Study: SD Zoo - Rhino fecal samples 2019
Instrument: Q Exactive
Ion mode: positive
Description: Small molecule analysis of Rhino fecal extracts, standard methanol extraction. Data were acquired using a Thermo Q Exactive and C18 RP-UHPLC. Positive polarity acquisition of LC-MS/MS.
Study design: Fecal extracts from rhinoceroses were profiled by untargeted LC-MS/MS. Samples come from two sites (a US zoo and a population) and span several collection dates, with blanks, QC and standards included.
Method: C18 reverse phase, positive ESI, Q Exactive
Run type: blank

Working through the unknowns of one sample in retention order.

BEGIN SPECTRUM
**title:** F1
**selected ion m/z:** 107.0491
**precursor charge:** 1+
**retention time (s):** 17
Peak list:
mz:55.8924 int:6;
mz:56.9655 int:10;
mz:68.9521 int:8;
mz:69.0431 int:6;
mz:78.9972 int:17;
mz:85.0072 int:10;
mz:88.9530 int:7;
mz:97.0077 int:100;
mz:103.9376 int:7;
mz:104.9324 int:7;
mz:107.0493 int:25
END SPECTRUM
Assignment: Best ion formula, uncertain: C7H7O+. May be an in-source fragment. Some main peaks are unassigned, so the spectrum may be mixed.

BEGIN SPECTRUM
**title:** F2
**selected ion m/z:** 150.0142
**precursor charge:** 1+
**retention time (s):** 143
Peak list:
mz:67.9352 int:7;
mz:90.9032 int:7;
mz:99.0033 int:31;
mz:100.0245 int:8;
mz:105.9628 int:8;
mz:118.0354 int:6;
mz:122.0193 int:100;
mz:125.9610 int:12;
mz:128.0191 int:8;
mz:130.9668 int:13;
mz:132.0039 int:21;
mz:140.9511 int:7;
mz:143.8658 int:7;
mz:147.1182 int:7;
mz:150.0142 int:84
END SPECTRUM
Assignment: Losses from the precursor: H2O to 132.0039, CO to 122.0193. Formula: undetermined. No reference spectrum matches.

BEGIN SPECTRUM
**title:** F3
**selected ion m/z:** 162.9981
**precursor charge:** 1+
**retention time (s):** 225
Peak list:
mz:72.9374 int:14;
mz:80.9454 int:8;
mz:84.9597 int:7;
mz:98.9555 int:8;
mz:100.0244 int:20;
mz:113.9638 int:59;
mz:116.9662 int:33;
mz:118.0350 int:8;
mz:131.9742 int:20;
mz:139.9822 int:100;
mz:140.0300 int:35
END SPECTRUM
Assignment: Likely inorganic or metal-containing ion.

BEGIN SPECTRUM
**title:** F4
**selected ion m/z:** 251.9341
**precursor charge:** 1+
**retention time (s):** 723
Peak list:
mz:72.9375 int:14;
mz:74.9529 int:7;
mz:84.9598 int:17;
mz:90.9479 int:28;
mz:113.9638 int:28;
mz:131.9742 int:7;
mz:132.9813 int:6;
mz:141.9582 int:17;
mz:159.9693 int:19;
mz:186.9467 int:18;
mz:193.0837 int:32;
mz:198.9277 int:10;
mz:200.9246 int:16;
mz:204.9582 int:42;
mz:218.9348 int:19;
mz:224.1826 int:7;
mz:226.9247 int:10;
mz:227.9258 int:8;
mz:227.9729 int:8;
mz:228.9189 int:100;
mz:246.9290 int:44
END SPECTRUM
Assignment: Likely inorganic or metal-containing ion.
